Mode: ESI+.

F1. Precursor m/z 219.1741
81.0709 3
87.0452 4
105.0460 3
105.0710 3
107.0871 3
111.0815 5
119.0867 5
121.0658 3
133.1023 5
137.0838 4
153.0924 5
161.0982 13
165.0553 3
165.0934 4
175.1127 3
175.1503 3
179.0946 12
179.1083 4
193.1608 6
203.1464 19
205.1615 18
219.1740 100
Tentative composition C15H23O+. Observed at 10 s.

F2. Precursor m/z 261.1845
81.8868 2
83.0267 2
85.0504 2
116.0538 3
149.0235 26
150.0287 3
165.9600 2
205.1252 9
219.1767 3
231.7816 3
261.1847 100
Tentative composition C17H25O2+. The call may need more than this one scan. Observed at 29 s.

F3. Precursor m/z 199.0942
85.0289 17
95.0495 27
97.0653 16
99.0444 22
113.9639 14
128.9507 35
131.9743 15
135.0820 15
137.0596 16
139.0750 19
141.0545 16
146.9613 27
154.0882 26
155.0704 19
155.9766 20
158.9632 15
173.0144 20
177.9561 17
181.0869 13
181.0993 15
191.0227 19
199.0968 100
Ion formula C10H15O4+; adduct and structure open. Observed at 32 s.

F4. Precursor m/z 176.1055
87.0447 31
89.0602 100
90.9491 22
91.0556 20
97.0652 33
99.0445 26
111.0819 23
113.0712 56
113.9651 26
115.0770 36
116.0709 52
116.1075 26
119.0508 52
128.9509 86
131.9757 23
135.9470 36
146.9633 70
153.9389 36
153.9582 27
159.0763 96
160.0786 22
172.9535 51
Low-mass fragments fit 97.0652 C6H9O+, 87.0447 C4H7O2+. Observed at 31 s.

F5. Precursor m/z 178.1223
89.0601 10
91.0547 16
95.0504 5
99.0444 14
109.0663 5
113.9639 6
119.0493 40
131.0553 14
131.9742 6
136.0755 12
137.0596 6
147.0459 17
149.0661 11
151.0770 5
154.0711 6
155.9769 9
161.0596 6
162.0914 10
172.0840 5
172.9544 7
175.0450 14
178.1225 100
Ion C11H16NO+, likely [M+H]+ of C11H15NO; structure open. Observed at 33 s.

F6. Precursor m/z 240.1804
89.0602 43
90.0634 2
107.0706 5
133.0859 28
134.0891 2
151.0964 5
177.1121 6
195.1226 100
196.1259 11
[M+NH4]+ of C10H22O5, probably 3,6,9,12-Tetraoxatetradecan-1-ol, CCOCCOCCOCCOCCO. Class: Organooxygen compounds. Observed at 33 s.
Peaks: 89.0602 C4H9O2+; 107.0706 C4H11O3+; 151.0964 C6H15O4+ loss of C4H11NO; 177.1121 C8H17O4+ loss of C2H9NO; 195.1226 C8H19O5+ loss of C2H7N
Structure candidates for C10H22O5 [M+NH4]+, most likely first: 3,6,9,12-Tetraoxatetradecan-1-ol, CCOCCOCCOCCOCCO, p=0.73; none of these, p=0.27

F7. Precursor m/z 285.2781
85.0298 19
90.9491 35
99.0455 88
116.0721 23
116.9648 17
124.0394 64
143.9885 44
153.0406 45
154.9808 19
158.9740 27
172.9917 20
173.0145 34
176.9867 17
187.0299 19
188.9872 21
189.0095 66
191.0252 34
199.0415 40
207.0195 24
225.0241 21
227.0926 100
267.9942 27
Ion formula C18H37O2+; adduct and structure open. A better scan would help confirm this. Much of the strong signal is not assigned to this ion. Observed at 31 s.

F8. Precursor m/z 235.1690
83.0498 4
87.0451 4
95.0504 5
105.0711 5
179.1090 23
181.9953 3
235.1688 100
Ion C15H23O2+, likely [M+H]+ of C15H22O2; structure open. Observed at 11 s.

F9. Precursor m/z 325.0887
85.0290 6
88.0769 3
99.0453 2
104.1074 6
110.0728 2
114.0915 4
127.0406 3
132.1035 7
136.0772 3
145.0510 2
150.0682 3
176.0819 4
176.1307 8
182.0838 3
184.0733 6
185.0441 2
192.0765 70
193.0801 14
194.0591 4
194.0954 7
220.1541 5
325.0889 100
Tentative composition C13H18NaO8+. A better scan would help confirm this. Observed at 34 s.
Peaks: 85.0290 C4H5O2+; 325.0889 precursor

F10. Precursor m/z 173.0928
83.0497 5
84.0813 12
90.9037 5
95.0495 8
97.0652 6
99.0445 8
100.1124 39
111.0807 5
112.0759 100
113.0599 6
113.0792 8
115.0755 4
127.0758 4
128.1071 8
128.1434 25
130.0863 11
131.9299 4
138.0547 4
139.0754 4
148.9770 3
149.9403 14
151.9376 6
Ion C7H13N2O3+, likely [M+H]+ of C7H12N2O3; structure open. Observed at 32 s.
Peaks: 83.0497 C5H7O+ loss of C2H6N2O2; 84.0813 C5H10N+ loss of C2H3NO3; 95.0495 C6H7O+ loss of CH6N2O2; 97.0652 C6H9O+ loss of CH4N2O2; 99.0445 C5H7O2+ loss of C2H6N2O; 112.0759 C6H10NO+ loss of CH3NO2; 113.0599 C6H9O2+ loss of CH4N2O; 115.0755 C6H11O2+ loss of CH2N2O; 130.0863 C6H12NO2+ loss of HNCO

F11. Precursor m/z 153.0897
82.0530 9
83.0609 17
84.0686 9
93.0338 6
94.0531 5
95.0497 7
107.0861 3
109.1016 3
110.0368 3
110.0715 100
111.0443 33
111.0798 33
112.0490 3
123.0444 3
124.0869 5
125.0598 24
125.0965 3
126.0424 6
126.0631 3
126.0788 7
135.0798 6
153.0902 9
Tentative composition C9H13O2+. Observed at 12 s.

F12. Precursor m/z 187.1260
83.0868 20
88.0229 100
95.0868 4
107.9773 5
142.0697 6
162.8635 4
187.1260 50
Ion formula C9H19N2S+; adduct and structure open. A better scan would help confirm this. Observed at 20 s.

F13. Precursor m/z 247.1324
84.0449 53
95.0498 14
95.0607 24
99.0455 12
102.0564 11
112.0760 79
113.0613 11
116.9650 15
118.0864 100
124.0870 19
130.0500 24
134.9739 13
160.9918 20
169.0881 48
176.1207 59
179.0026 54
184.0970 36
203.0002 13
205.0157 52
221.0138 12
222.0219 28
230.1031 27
Low-mass fragments fit 124.0870 C6H10N3+, 112.0760 C6H10NO+, 95.0607 C5H7N2+, 95.0498 C6H7O+, 84.0449 C4H6NO+. Observed at 32 s.

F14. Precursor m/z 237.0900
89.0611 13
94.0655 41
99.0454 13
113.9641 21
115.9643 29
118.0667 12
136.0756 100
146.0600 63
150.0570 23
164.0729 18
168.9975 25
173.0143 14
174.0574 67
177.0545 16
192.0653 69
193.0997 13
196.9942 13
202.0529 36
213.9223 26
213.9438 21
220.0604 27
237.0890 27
Neutral losses: H2O + NH3 to 202.0529, CO2 to 193.0997. Low-mass fragments fit 94.0655 C6H8N+. Observed at 32 s.

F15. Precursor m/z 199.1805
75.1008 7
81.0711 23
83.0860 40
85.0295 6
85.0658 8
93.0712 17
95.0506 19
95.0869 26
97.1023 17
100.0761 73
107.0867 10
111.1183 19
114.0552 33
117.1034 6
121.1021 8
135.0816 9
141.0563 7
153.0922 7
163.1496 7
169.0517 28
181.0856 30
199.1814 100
Tentative composition C11H23N2O+. A better scan would help confirm this. Observed at 21 s.

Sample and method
Source given for the study: environmental samples
Acquired on: Q Exactive
Sample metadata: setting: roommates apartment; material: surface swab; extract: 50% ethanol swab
Title: MS Human Habitat Group 4
Keywords: Room, floor, furniture, environment
Accession: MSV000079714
